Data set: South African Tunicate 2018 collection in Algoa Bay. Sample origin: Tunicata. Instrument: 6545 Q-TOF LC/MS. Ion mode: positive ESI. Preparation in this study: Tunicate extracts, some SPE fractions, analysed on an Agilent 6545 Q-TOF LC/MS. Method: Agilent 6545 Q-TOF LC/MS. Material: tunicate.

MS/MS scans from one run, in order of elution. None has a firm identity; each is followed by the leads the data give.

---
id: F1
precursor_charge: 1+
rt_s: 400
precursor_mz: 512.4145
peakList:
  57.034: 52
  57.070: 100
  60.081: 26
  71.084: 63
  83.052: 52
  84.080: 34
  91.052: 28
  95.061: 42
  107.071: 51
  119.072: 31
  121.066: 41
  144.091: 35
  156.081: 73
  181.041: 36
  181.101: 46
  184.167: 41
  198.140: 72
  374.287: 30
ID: Best ion formula, uncertain: C26H58NO8+. This scan alone may not settle the call.

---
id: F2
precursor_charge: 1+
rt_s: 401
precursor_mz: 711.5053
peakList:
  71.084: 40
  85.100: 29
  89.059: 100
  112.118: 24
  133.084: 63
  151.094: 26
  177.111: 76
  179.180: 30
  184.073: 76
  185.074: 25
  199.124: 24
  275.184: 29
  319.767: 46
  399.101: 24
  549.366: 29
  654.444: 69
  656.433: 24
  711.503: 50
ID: Low-mass fragments fit 89.059 C4H9O2+, 85.100 C6H13+. No formula scored well. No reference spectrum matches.

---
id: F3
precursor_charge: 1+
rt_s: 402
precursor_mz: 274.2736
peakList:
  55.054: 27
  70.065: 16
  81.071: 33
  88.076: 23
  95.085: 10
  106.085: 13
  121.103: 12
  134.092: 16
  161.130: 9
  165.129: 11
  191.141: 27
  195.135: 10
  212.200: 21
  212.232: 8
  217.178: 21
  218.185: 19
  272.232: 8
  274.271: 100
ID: Low-mass fragments fit 106.085 C4H12NO2+, 88.076 C4H10NO+, 70.065 C4H8N+, 55.054 C4H7+. No formula scored well. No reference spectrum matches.

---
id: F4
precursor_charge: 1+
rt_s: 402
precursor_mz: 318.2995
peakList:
  55.054: 32  # C4H7+
  57.070: 100  # C4H9+
  67.055: 65  # C5H7+
  70.065: 24  # C4H8N+
  79.053: 27
  88.075: 64  # C4H10NO+
  92.049: 20
  93.069: 46  # C7H9+
  94.063: 24
  105.070: 18  # C8H9+
  118.064: 19
  119.084: 30
  137.169: 43
  144.086: 19
  147.080: 15
  162.124: 14
  199.145: 20
  207.138: 21
ID: Best ion formula, uncertain: C18H40NO3+.
Chance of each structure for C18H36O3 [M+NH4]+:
methyl 8-hydroxyheptadecanoate, CCCCCCCCCC(O)CCCCCCC(=O)OC, p=7%
methyl 12-hydroxyheptadecanoate, CCCCCC(O)CCCCCCCCCCC(=O)OC, p=7%
methyl 10-hydroxyheptadecanoate, CCCCCCCC(O)CCCCCCCCC(=O)OC, p=7%
10(S)-Hydroxyoctadecanoic acid, CCCCCCCCC(O)CCCCCCCCC(=O)O, p=6%
other, p=73%

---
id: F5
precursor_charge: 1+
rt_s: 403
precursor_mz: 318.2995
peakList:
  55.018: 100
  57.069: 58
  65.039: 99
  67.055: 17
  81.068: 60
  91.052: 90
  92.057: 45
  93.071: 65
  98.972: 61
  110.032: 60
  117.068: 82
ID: Best ion formula, uncertain: C18H40NO3+. Much of the strong signal is not assigned to this ion.

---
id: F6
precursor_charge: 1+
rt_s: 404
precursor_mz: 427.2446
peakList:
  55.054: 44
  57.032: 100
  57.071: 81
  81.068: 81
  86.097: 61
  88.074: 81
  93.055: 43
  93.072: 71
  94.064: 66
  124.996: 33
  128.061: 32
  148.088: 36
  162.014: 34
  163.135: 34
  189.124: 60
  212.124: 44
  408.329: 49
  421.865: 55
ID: Low-mass fragments fit 93.055 C3H9O3+, 86.097 C5H12N+, 55.054 C4H7+. No formula scored well. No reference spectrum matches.

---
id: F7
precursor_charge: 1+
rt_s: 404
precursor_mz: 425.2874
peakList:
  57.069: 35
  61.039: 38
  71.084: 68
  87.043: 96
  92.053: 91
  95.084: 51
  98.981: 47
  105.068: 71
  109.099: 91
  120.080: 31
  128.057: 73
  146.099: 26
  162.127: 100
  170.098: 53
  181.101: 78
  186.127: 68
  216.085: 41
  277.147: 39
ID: Low-mass fragments fit 162.127 C11H16N+, 120.080 C8H10N+, 57.069 C4H9+. No formula scored well. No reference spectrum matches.

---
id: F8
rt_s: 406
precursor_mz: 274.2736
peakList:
  57.070: 64  # C4H9+
  70.065: 28  # C4H8N+
  83.047: 16
  88.072: 2
  103.054: 11
  107.075: 12
  129.092: 25  # C7H13O2+
  133.062: 25
  133.104: 9
  171.140: 12
  176.140: 3
  212.234: 8
  217.043: 15
  230.186: 11
  241.018: 7
  256.200: 6
  256.264: 28  # C16H34NO+
  274.274: 100  # C16H36NO2+ (precursor)
ID: Ion C16H36NO2+, likely [M+H]+ of C16H35NO2; structure open.
Chance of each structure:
Lauryldiethanolamine, CCCCCCCCCCCCN(CCO)CCO as [M+H]+, p=13%
Octyl octanoate, CCCCCCCCOC(=O)CCCCCCC as [M+NH4]+, p=9%
Hexyl decanoate, CCCCCCCCCC(=O)OCCCCCC as [M+NH4]+, p=9%
other, p=69%

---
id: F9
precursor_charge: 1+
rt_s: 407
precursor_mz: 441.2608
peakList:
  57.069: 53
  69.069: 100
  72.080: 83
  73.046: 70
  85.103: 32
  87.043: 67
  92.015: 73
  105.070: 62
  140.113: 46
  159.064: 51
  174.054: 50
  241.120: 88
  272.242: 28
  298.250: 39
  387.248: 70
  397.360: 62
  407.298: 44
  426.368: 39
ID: Low-mass fragments fit 105.070 C8H9+, 72.080 C4H10N+, 69.069 C5H9+, 57.069 C4H9+. No formula scored well. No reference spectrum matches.

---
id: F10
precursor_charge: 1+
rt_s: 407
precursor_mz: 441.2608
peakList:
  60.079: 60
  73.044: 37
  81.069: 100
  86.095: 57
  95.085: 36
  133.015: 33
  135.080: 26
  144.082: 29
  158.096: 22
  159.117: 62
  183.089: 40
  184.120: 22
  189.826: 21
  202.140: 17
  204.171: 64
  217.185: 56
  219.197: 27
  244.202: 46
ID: Low-mass fragments fit 159.117 C12H15+, 158.096 C11H12N+, 95.085 C7H11+, 81.069 C6H9+. No formula scored well. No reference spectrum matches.

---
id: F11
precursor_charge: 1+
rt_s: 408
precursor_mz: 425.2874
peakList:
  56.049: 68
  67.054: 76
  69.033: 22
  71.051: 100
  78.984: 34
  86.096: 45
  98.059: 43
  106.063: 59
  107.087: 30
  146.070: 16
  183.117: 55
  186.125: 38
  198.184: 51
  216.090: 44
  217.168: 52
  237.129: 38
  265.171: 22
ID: Low-mass fragments fit 146.070 C8H8N3+, 86.096 C5H12N+, 67.054 C5H7+, 56.049 C3H6N+. No formula scored well. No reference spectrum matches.

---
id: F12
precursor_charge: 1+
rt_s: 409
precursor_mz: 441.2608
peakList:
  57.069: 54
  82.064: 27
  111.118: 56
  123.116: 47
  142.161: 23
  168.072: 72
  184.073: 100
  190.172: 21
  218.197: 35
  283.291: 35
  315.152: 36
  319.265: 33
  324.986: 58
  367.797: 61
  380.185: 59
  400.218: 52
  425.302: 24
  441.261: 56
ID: Low-mass fragments fit 123.116 C9H15+, 57.069 C4H9+. No formula scored well. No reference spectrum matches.

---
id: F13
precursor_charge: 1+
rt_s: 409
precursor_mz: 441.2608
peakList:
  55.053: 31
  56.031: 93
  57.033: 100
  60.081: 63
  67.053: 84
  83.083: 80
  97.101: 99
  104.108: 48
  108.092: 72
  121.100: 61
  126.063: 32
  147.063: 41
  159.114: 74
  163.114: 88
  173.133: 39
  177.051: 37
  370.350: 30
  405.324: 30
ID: Best ion formula, uncertain: C22H42KO6+. This ion alone may not settle the call. Much of the strong signal is not assigned to this ion.

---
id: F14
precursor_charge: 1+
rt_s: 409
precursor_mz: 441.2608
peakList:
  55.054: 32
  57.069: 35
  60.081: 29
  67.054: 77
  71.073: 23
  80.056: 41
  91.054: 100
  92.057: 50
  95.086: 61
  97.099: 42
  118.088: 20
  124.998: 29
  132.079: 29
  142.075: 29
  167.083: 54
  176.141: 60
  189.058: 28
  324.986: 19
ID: Best ion formula, uncertain: C22H42KO6+. This ion alone may not settle the call.

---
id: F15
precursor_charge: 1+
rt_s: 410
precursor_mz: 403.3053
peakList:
  57.070: 23  # C4H9+
  59.049: 3
  73.029: 7  # C3H5O2+
  81.071: 3
  103.038: 3
  105.070: 4
  113.061: 6
  118.063: 4
  171.138: 100  # C10H19O2+
  172.140: 11
  184.870: 2
  213.062: 7
  259.240: 3
  267.140: 3
  270.243: 4
  283.262: 3
  325.125: 7
  395.090: 7
ID: Composition C22H43O6+; not identified further. This scan alone may not settle the call.
Chance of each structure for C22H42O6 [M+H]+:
Triethylene glycol bis(2-ethylhexanoate), CCCCC(CC)C(=O)OCCOCCOCCOC(=O)C(CC)CCCC, p=8%
Span 40, CCCCCCCCCCCCCCCC(=O)OCC(O)C1OCC(O)C1O, p=3%
other, p=89%

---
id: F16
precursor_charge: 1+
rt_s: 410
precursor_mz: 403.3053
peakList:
  53.038: 19  # C4H5+
  55.052: 18
  57.070: 100  # C4H9+
  69.034: 20  # C4H5O+
  77.038: 45  # C6H5+
  77.055: 6
  81.070: 36  # C6H9+
  88.021: 21
  98.982: 26
  104.061: 16  # C8H8+•
  106.063: 84
  110.059: 9
  137.041: 10
  150.118: 36
  176.140: 13
  208.803: 19
  222.129: 18
  307.226: 26  # C19H31O3+
ID: Best ion formula, uncertain: C22H43O6+.
Chance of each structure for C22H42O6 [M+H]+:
Span 40, CCCCCCCCCCCCCCCC(=O)OCC(O)C1OCC(O)C1O, p=17%
other, p=83%

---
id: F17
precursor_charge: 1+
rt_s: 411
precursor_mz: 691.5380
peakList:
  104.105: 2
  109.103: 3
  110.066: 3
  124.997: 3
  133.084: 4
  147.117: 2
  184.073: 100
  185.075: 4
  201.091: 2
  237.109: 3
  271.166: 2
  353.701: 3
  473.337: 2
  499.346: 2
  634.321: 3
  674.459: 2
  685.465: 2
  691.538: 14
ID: Ion C37H76N2O7P+, likely [M+H]+ of C37H75N2O7P; structure open.

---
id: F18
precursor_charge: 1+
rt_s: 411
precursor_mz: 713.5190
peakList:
  87.047: 13
  89.059: 12
  124.996: 12  # C2H2N2NaO3+
  184.073: 34
  185.078: 25  # C7H14NaO4+
  203.107: 12  # C13H15O2+
  211.144: 11  # C11H19N2O2+
  285.280: 13  # C18H37O2+
  453.049: 12
  530.451: 54
  598.813: 13
  654.445: 76  # C34H66NNaO7P+
  655.446: 15
  660.451: 14
  663.806: 17
  684.457: 12
  698.462: 14
  713.519: 100  # C37H75N2NaO7P+ (precursor)
ID: A weak lead: SM 32:1;O3, C37H75N2O7P, [M+Na]+. This scan alone may not settle the call.

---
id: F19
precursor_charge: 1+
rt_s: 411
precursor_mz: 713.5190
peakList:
  57.070: 10  # C4H9+
  73.064: 11  # C4H9O+
  86.095: 14
  89.059: 36
  130.085: 9
  134.059: 7
  146.979: 10
  184.074: 55
  229.061: 8
  229.129: 12
  377.146: 7
  482.124: 8
  507.418: 11
  508.476: 7
  530.455: 100
  531.456: 56
  532.451: 14
  533.420: 11
ID: A weak lead: SM 32:1;O3, C37H75N2O7P, [M+Na]+. This scan alone may not settle the call.

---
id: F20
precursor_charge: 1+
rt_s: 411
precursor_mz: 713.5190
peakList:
  57.069: 36  # C4H9+
  60.079: 36
  67.056: 55
  71.072: 39
  71.084: 52
  72.080: 47  # C4H10N+
  81.068: 40
  86.097: 100  # C5H12N+
  89.059: 47
  95.085: 51  # C7H11+
  114.101: 48
  146.981: 49
  163.109: 58  # C9H16NaO+
  168.076: 39
  184.072: 66
  213.074: 37
  283.262: 57  # C18H35O2+
  406.290: 38
ID: A weak lead: SM 32:1;O3, C37H75N2O7P, [M+Na]+. This scan alone may not settle the call.

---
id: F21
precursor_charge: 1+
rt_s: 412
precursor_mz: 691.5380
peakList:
  57.070: 9  # C4H9+
  60.080: 11  # C3H10N+
  67.054: 8  # C5H7+
  71.072: 5
  86.096: 66  # C5H12N+
  96.042: 4
  104.106: 10  # C5H14NO+
  116.113: 5
  122.103: 6
  125.000: 29  # C2H6O4P+
  166.061: 13
  175.006: 4
  184.040: 5  # C11H6NO2+
  184.073: 100
  185.076: 20
  263.120: 5
  277.102: 3
  283.102: 3
ID: Best ion formula, uncertain: C37H76N2O7P+.

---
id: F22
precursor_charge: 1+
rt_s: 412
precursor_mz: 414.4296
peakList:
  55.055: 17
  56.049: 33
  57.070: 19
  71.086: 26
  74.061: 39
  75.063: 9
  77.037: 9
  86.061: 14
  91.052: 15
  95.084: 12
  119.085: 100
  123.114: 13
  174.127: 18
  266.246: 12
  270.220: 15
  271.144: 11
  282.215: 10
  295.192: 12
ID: Best ion formula, uncertain: C26H56NO2+.

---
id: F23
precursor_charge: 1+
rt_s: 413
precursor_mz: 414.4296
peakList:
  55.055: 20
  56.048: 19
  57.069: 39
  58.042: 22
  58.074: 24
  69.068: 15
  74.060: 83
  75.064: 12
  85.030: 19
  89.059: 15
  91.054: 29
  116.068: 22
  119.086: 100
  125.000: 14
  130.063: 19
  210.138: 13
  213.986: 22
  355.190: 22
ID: Best ion formula, uncertain: C26H56NO2+. This scan alone may not settle the call.

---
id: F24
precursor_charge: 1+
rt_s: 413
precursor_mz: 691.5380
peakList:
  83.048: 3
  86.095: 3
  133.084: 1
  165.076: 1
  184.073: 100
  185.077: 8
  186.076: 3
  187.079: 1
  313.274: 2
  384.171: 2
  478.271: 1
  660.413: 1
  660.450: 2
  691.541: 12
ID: Ion C37H76N2O7P+, likely [M+H]+ of C37H75N2O7P; structure open.

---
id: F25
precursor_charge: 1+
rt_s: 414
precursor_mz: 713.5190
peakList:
  99.115: 9
  110.073: 12
  177.110: 13
  184.073: 25
  210.160: 9
  284.263: 9
  285.148: 10
  375.338: 13
  467.400: 10
  523.413: 8
  530.454: 20
  531.453: 12
  615.304: 6
  654.449: 31  # C34H66NNaO7P+
  655.454: 19
  667.375: 6
  688.432: 7
  713.517: 100  # C37H75N2NaO7P+ (precursor)
ID: A weak lead: SM 32:1;O3, C37H75N2O7P, [M+Na]+. This scan alone may not settle the call.
